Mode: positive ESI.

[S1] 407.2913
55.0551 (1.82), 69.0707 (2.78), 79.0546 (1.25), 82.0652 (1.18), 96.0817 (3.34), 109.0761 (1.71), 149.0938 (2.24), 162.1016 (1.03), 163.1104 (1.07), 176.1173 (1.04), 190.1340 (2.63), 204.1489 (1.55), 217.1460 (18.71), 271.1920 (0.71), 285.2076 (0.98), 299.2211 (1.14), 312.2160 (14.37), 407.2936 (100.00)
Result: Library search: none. Candidate ion formulas, none certain: C23H39N2O4+, score 0.45. Small ions: 109.0761 C6H9N2+, 82.0652 C5H8N+, 79.0546 C6H7+, 69.0707 C5H9+.

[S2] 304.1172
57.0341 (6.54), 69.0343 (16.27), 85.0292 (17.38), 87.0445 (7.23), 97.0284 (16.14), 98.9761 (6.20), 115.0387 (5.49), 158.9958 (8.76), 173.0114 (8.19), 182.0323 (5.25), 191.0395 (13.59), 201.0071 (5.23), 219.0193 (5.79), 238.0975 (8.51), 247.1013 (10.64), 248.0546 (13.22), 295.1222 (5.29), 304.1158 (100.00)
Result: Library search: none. Formula: undetermined. Precursor loses C4H8 to 248.0546. Small ions: 115.0387 C5H7O3+, 97.0284 C5H5O2+, 87.0445 C4H7O2+, 85.0292 C4H5O2+, 57.0341 C3H5O+.

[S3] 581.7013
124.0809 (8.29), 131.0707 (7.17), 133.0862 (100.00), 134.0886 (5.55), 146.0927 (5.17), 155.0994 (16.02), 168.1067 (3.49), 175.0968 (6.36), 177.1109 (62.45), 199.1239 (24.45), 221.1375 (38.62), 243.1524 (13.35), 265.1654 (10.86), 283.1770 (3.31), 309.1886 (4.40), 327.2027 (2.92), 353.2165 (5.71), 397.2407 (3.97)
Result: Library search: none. Formula: undetermined. Small ions: 146.0927 C5H12N3O2+, 133.0862 C6H13O3+, 131.0707 C6H11O3+. Commonly read as 133.0862 (polyethylene glycol unit), though other structures fit.

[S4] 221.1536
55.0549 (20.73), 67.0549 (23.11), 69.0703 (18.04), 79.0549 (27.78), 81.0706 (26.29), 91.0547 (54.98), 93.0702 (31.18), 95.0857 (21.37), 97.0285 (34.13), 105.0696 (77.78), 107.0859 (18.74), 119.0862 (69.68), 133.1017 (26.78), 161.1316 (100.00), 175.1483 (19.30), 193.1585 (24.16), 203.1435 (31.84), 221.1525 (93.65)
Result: Composition C14H21O2+; not identified further.
Fragment ions: m/z 221.1525 precursor; m/z 203.1435 C14H19O+ loss of H2O; m/z 193.1585 C13H21O+ loss of CO; m/z 175.1483 C13H19+ loss of CH2O2; m/z 133.1017 C10H13+ loss of C4H8O2; m/z 119.0862 C9H11+; m/z 107.0859 C8H11+; m/z 105.0696 C8H9+; m/z 97.0285 C5H5O2+; m/z 95.0857 C7H11+; m/z 93.0702 C7H9+; m/z 91.0547 C7H7+; m/z 81.0706 C6H9+; m/z 79.0549 C6H7+; m/z 69.0703 C5H9+; m/z 67.0549 C5H7+; m/z 55.0549 C4H7+

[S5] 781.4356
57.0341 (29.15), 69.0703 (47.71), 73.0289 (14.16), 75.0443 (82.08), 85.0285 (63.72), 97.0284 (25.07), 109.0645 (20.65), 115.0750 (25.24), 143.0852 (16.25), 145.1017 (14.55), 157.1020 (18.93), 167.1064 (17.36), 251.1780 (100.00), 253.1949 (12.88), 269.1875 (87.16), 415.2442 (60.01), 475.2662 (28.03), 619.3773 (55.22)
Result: Composition C41H65O14+; not identified further.
Fragment ions: m/z 415.2442 C32H31+; m/z 253.1949 C19H25+; m/z 167.1064 C10H15O2+; m/z 157.1020 C12H13+; m/z 145.1017 C11H13+; m/z 143.0852 C11H11+; m/z 115.0750 C6H11O2+; m/z 109.0645 C7H9O+; m/z 97.0284 C5H5O2+; m/z 85.0285 C4H5O2+; m/z 75.0443 C3H7O2+; m/z 73.0289 C3H5O2+; m/z 69.0703 C5H9+; m/z 57.0341 C3H5O+

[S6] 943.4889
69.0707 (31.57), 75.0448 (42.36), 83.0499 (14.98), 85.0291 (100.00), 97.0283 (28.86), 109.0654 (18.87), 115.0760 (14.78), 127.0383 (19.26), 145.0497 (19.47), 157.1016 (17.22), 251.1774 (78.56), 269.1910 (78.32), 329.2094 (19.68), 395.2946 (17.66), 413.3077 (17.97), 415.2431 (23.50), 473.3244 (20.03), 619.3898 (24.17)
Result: Likely formula C47H74O19 ([M+H]+, ion C47H75O19+).
Fragment ions: m/z 619.3898 C28H59O14+; m/z 415.2431 C32H31+; m/z 395.2946 C27H39O2+; m/z 269.1910 C19H25O+; m/z 157.1016 C12H13+; m/z 145.0497 C6H9O4+; m/z 127.0383 C6H7O3+; m/z 115.0760 C6H11O2+; m/z 109.0654 C7H9O+; m/z 97.0283 C5H5O2+; m/z 85.0291 C4H5O2+; m/z 83.0499 C5H7O+; m/z 75.0448 C3H7O2+; m/z 69.0707 C5H9+

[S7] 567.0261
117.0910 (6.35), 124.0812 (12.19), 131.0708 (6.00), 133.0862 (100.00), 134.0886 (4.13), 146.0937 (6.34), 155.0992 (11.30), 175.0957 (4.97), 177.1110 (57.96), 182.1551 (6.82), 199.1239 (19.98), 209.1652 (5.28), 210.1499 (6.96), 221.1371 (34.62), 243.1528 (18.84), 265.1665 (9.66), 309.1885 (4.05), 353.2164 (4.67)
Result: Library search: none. Formula: undetermined. Small ions: 133.0862 C6H13O3+, 131.0708 C6H11O3+, 117.0910 C6H13O2+. Commonly read as 133.0862 (polyethylene glycol unit), though other structures fit.

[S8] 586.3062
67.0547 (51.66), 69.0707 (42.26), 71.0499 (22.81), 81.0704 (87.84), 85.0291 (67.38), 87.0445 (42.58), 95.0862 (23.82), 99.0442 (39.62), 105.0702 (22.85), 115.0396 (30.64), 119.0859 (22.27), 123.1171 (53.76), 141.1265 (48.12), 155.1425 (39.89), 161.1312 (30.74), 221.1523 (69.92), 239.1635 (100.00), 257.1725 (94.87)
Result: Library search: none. Formula: undetermined. Small ions: 123.1171 C9H15+, 119.0859 C9H11+, 115.0396 C5H7O3+, 105.0702 C8H9+, 99.0442 C5H7O2+, 95.0862 C7H11+, 87.0445 C4H7O2+, 85.0291 C4H5O2+, 81.0704 C6H9+, 71.0499 C4H7O+, 67.0547 C5H7+.
